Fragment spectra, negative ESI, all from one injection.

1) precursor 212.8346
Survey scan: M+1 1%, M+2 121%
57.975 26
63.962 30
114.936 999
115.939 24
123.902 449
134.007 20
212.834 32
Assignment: Likely inorganic or metal-containing ion. Confidence 0.80. RT = 27.4 min Energy setting: 77.

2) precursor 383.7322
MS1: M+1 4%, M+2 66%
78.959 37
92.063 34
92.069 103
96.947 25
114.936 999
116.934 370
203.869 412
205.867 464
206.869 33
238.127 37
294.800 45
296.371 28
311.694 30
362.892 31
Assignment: Likely inorganic or metal-containing ion. Confidence 0.80. RT = 27.4 min Energy setting: 77.

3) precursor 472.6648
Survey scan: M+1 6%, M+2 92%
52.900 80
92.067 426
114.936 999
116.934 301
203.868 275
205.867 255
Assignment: Likely inorganic or metal-containing ion. Confidence 0.65. RT = 27.4 min Energy setting: 77.

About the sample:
MS platform: Thermo Q Exactive Orbitrap
Preparation in this study: Cells quenched with liquid nitrogen, extracted with ice-cold methanol by freeze/thaw cycles, dried and resuspended. ZIC-pHILIC HILIC on Dionex 3000 with Q Exactive Orbitrap, positive/negative polarity switching, full scan.
Run type: pooled QC
Method: MS/MS negative mode
Run details: chromatography: HILIC; SeQuant ZIC-pHILIC (150 x 4.2 mm, 5 um); material: Cultured cells
Title: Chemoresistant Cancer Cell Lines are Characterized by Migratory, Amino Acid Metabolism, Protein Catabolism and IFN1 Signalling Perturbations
